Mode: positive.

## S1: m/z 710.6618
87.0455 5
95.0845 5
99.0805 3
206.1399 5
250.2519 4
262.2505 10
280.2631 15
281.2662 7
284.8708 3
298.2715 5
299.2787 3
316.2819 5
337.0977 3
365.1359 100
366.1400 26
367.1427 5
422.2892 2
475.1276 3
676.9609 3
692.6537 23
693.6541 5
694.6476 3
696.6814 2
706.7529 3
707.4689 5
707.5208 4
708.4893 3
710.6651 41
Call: Ion formula C44H88NO5+; adduct and structure open. A better scan would help confirm this. Retention 9.2 min.

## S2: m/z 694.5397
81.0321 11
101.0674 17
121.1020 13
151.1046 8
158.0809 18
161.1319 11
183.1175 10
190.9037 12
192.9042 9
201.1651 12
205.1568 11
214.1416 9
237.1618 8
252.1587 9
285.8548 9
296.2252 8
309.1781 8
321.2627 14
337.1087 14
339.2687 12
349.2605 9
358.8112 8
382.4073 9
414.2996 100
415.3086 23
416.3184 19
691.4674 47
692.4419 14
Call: Tentative composition C44H72NO5+. Retention 9.2 min.
Assigned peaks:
158.0809 C7H12NO3+
161.1319 C12H17+
183.1175 C14H15+
252.1587 C14H22NO3+
321.2627 C17H37O5+
339.2687 C24H35O+
414.2996 C26H40NO3+
415.3086 C26H41NO3+•

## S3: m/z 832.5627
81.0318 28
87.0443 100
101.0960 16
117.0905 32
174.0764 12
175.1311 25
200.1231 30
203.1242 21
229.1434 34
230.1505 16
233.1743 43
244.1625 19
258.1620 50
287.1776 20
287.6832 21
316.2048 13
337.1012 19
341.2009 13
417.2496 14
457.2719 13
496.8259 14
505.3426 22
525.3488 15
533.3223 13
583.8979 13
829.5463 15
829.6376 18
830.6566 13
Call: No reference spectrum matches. No confident formula. By mass alone: 101.0960 C6H13O+, 87.0443 C4H7O2+. Retention 9.2 min.

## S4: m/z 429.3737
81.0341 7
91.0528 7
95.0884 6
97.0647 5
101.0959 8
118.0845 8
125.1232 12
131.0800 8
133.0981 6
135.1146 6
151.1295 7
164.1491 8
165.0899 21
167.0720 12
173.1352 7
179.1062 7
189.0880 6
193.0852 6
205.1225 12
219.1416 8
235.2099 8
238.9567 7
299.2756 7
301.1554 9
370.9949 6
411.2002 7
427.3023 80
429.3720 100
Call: Ion formula C29H49O2+; adduct and structure open. A better scan would help confirm this. Retention 9.2 min.

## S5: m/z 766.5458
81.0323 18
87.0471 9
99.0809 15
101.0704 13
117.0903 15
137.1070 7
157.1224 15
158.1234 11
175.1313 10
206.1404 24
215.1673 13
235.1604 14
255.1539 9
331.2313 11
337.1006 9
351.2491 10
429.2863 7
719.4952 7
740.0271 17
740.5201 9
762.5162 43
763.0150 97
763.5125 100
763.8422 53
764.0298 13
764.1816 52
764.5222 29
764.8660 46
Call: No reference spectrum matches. No confident formula. By mass alone: 157.1224 C9H17O2+, 137.1070 C8H13N2+, 101.0704 C4H9N2O+, 99.0809 C6H11O+. Retention 9.3 min.

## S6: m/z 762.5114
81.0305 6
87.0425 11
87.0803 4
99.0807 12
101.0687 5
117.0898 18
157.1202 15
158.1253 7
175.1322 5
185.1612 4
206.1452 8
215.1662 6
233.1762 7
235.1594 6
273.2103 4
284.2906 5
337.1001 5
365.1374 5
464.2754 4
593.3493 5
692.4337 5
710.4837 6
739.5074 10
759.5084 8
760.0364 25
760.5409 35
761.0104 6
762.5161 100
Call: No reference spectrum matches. No confident formula. By mass alone: 99.0807 C6H11O+, 87.0803 C5H11O+. Retention 9.3 min.

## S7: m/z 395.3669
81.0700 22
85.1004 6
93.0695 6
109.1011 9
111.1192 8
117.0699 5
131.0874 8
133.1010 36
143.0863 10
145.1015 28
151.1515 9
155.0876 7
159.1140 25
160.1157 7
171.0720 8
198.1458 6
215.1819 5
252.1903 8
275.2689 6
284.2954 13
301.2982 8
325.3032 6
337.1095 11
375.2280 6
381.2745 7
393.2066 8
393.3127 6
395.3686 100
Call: Ion formula C29H47+; adduct and structure open. Retention 9.3 min.

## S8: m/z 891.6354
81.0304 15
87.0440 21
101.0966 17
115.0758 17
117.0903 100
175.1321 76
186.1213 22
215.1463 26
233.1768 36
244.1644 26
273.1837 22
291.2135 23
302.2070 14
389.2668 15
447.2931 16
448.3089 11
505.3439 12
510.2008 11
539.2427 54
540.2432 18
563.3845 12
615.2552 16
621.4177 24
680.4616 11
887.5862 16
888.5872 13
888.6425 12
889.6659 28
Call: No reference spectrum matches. No confident formula. By mass alone: 115.0758 C6H11O2+, 101.0966 C6H13O+, 87.0440 C4H7O2+. Retention 9.3 min.

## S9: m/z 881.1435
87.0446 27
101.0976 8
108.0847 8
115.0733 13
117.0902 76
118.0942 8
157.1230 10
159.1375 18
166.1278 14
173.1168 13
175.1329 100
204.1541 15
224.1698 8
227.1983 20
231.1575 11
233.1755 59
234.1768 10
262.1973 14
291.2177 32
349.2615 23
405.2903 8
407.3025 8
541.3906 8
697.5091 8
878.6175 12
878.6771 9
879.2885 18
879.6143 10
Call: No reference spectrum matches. No confident formula. By mass alone: 173.1168 C9H17O3+, 159.1375 C9H19O2+, 87.0446 C4H7O2+. Retention 9.3 min.

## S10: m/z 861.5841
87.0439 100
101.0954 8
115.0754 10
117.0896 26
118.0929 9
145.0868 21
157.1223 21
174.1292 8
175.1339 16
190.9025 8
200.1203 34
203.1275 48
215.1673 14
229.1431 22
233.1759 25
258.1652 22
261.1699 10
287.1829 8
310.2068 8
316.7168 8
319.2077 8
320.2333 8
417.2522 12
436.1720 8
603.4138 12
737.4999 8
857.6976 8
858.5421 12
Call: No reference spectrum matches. No confident formula. By mass alone: 157.1223 C9H17O2+, 115.0754 C6H11O2+, 87.0439 C4H7O2+. Retention 9.4 min.

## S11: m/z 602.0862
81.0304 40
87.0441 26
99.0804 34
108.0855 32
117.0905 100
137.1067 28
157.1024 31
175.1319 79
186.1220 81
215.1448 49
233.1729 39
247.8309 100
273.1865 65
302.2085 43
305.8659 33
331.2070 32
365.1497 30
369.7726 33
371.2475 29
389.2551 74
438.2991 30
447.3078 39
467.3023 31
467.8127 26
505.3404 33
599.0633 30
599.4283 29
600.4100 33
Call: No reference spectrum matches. No confident formula. By mass alone: 137.1067 C8H13N2+, 99.0804 C6H11O+, 87.0441 C4H7O2+. Retention 9.4 min.

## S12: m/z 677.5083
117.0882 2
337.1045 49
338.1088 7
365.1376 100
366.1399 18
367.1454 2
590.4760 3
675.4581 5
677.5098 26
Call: Tentative composition C37H70N2NaO7+. Retention 9.4 min.

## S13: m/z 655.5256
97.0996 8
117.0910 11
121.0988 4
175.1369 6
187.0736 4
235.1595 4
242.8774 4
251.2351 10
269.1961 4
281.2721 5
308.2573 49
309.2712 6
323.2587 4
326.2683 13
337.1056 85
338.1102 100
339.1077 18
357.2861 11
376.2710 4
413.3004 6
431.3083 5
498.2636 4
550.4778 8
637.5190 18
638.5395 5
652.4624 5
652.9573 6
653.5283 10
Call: Tentative composition C37H71N2O7+. Retention 9.4 min.

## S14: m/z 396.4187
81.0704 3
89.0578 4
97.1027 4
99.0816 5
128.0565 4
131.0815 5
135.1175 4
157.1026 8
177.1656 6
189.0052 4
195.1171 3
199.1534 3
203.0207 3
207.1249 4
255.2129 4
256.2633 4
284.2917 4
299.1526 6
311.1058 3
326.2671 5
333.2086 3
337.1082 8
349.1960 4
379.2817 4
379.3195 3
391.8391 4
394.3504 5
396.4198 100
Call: Tentative composition C26H54NO+. A better scan would help confirm this. Retention 9.4 min.

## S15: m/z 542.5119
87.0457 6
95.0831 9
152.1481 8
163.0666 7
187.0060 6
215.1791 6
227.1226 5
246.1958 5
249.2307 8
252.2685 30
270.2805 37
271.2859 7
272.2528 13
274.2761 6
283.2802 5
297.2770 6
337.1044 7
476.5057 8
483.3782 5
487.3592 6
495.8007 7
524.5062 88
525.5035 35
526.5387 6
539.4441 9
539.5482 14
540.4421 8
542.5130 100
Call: Tentative composition C33H68NO4+. Retention 9.4 min.

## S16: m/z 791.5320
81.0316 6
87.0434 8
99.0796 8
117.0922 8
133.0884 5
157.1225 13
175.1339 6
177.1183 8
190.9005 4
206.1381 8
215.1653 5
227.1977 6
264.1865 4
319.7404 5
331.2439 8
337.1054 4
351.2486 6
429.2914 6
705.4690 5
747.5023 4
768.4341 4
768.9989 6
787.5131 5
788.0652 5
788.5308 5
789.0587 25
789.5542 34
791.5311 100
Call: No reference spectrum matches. No confident formula. By mass alone: 157.1225 C9H17O2+, 87.0434 C4H7O2+. Retention 9.4 min.

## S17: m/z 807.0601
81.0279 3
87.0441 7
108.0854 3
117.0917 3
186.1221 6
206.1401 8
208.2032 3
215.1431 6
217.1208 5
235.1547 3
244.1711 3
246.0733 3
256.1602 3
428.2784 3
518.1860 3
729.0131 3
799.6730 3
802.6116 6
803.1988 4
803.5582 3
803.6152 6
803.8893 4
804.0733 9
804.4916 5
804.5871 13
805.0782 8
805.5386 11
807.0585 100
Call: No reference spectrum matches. No confident formula. Mass differences fit C6H6 to 729.0131. By mass alone: 87.0441 C4H7O2+. Retention 9.5 min.

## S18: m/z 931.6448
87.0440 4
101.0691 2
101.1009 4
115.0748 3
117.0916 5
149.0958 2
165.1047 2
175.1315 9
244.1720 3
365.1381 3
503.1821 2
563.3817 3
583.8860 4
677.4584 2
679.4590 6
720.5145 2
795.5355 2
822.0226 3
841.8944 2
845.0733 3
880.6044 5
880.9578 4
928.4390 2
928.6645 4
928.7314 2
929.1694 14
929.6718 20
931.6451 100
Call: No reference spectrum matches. No confident formula. By mass alone: 149.0958 C10H13O+, 87.0440 C4H7O2+. Retention 9.5 min.

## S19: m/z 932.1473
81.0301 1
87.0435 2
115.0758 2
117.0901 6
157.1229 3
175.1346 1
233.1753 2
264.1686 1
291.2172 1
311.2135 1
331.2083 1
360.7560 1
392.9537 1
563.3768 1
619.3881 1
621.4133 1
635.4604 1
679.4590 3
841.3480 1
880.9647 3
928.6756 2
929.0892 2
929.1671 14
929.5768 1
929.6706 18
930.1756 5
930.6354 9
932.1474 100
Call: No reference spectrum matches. No confident formula. By mass alone: 115.0758 C6H11O2+, 87.0435 C4H7O2+. Retention 9.5 min.

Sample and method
Sample origin: Homo sapiens
Acquired on: maXis
Study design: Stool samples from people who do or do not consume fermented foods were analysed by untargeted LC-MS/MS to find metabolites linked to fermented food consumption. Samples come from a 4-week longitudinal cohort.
This injection: material: feces
Data set: Danone fermentation study
Repository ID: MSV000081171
